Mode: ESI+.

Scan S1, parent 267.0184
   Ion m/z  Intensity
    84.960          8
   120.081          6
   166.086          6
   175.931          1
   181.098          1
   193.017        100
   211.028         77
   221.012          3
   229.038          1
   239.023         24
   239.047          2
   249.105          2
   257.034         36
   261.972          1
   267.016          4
Reads as metal adduct ion. Confidence 0.89. RT = 4.1 min

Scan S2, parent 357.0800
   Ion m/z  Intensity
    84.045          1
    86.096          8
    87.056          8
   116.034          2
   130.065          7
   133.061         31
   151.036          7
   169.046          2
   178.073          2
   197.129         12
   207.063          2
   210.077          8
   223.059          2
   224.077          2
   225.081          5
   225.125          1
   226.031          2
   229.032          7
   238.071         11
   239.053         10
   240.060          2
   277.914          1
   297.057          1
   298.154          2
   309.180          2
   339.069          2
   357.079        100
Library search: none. No confident formula. Fragments with one fitting formula: 130.065 C9H8N+, 87.056 C3H7N2O+, 86.096 C5H12N+. RT = 4.4 min

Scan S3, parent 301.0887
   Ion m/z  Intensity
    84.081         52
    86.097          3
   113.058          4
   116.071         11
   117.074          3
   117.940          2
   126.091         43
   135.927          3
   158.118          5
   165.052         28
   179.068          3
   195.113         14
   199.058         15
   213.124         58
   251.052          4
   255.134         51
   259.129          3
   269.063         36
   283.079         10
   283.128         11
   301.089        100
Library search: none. No confident formula. Neutral losses: H2O to 283.079, CH4O to 269.063. Fragments with one fitting formula: 86.097 C5H12N+, 84.081 C5H10N+. RT = 4.3 min

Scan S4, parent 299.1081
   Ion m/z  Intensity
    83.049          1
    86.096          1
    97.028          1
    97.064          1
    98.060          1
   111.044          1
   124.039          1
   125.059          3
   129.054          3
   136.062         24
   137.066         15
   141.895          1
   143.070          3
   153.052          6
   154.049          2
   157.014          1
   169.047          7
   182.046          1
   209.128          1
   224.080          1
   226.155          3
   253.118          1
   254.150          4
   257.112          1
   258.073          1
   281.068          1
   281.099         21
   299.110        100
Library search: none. No confident formula. Fragments with one fitting formula: 143.070 C7H11O3+, 111.044 C6H7O2+. RT = 4.6 min

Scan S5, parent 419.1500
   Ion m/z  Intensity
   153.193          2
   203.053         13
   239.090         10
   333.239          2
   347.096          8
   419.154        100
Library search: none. Candidate ion formulas, none certain: C20H28NaO6S+ (78% of fragment height). RT = 4.3 min

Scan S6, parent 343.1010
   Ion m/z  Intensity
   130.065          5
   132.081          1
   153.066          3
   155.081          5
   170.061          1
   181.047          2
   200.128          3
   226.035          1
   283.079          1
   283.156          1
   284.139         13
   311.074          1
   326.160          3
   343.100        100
Ion formula probably C13H20NaO9+. This ion alone may not settle the call. RT = 4.6 min

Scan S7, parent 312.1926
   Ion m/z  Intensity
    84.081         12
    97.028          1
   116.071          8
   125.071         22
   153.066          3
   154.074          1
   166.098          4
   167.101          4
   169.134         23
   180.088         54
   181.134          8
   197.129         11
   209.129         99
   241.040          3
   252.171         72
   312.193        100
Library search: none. No confident formula. Neutral losses: C2H4O2 to 252.171. Fragments with one fitting formula: 169.134 C9H17N2O+, 116.071 C5H10NO2+, 84.081 C5H10N+. RT = 4.2 min

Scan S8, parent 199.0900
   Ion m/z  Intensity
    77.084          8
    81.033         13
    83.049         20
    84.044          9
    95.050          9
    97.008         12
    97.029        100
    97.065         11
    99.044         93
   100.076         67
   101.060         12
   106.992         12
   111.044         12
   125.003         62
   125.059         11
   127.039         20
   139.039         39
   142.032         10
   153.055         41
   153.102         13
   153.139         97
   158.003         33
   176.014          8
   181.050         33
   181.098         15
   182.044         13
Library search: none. No confident formula. Fragments with one fitting formula: 153.102 C8H13N2O+, 97.065 C6H9O+, 95.050 C6H7O+, 84.044 C4H6NO+, 83.049 C5H7O+. RT = 4.0 min

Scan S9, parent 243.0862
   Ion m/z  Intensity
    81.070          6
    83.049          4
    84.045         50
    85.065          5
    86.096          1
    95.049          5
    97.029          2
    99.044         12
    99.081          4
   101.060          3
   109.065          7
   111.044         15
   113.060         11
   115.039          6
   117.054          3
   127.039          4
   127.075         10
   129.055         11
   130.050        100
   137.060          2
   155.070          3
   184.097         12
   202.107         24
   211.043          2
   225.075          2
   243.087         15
Composition C11H15O6+; not identified further. A better scan would help confirm this. Much of the strong signal is not assigned to this ion. RT = 4.6 min

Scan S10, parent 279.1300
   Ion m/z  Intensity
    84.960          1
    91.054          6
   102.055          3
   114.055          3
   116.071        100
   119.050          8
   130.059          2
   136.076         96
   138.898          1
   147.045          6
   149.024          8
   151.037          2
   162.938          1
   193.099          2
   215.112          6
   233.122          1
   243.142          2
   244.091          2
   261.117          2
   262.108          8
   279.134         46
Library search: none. Candidate ion formulas, none certain: C9H19N4O6+ (65% of fragment height). The first would be C9H18N4O6 as [M+H]+. Under C9H19N4O6+: assigned ions: 136.076 C8H10NO+, 116.071 C5H10NO2+, 91.054 C7H7+. RT = 4.2 min

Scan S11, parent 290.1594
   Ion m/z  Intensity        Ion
    84.045          4  C4H6NO+
    84.960          3
    85.029          7  C4H5O2+
    86.097         39  C5H12N+
    87.032          3
    96.044          3
    97.029         13  C5H5O2+
    99.044          3
   102.055         25 C4H8NO2+
   127.039         11  C6H7O3+
   138.055          9 C7H8NO2+
   143.057          8
   144.066          4
   146.118         36 C7H16NO2+
   154.050          3
   156.066         16 C7H10NO3+
   158.118          7 C8H16NO2+
   161.069          7
   164.107          4
   168.102          7 C9H14NO2+
   170.082          3
   184.061         17
   198.076          3
   212.056          3
   212.128         17 C11H18NO3+ (C2H6O3 lost)
   216.088          8 C9H14NO5+ (C4H10O lost)
   224.128         16 C12H18NO3+ (CH6O3 lost)
   226.071          3
   230.139         20 C11H20NO4+ (C2H4O2 lost)
   244.081         56
   246.062          3
   248.900          4
   262.057         11
   266.912          7
   272.149        100 C13H22NO5+ (H2O lost)
   290.160         60 precursor
Ion formula probably C13H24NO6+. Confidence 0.65. RT = 4.0 min

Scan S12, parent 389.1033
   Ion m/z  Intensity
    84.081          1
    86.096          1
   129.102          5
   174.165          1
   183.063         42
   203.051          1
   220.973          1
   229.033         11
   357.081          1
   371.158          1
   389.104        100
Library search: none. No confident formula. RT = 4.3 min

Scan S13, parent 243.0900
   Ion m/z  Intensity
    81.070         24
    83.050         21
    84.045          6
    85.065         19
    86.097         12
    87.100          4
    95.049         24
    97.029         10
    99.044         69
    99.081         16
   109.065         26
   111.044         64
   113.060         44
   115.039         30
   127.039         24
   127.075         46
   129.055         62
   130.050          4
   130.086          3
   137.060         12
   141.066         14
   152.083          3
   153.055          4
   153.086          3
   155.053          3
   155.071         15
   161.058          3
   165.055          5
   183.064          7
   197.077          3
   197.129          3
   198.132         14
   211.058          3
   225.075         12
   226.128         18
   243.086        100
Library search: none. No confident formula. Fragments with one fitting formula: 141.066 C6H9N2O2+, 113.060 C6H9O2+, 111.044 C6H7O2+, 109.065 C7H9O+, 99.081 C6H11O+, 99.044 C5H7O2+, 97.029 C5H5O2+, 95.049 C6H7O+, 86.097 C5H12N+, 85.065 C5H9O+, 84.045 C4H6NO+, 83.050 C5H7O+, 81.070 C6H9+. RT = 4.5 min

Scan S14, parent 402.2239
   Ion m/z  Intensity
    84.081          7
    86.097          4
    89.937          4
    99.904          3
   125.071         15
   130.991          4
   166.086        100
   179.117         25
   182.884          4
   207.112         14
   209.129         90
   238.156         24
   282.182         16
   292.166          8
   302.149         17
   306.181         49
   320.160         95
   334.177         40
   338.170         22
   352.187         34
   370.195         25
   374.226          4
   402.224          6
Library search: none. Candidate ion formulas, none certain: C18H32N3O7+ (89% of fragment height). Fragments with one fitting formula: 125.071 C6H9N2O+, 84.081 C5H10N+. RT = 4.2 min

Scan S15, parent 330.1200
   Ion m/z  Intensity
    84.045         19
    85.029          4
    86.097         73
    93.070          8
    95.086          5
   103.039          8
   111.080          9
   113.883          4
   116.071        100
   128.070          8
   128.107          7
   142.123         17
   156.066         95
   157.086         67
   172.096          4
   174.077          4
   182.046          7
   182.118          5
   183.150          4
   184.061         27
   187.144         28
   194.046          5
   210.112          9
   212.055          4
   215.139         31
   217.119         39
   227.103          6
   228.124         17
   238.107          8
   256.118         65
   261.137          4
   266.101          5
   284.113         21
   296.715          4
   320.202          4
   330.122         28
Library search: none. Candidate ion formulas, none certain: C14H20NO8+ (83% of fragment height). Neutral losses: CH2O2 to 284.113. Fragments with one fitting formula: 157.086 C8H13O3+, 156.066 C7H10NO3+, 142.123 C8H16NO+, 128.107 C7H14NO+, 116.071 C5H10NO2+, 103.039 C4H7O3+, 93.070 C7H9+, 86.097 C5H12N+, 84.045 C4H6NO+. RT = 4.4 min

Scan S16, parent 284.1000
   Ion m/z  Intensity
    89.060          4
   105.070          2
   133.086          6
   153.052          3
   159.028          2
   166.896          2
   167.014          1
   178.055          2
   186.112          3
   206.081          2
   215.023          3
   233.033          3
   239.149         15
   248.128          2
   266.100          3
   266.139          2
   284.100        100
Composition C13H15N3NaO3+; not identified further. This ion alone may not settle the call. RT = 4.5 min

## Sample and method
Organism: Serratia plymuthica
MS platform: Q-Exactive
Preparation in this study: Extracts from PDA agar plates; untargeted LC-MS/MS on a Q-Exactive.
Treatment: monoculture
Medium: PDA agar
Study: Fusarium - Serratia Interaction
Keywords: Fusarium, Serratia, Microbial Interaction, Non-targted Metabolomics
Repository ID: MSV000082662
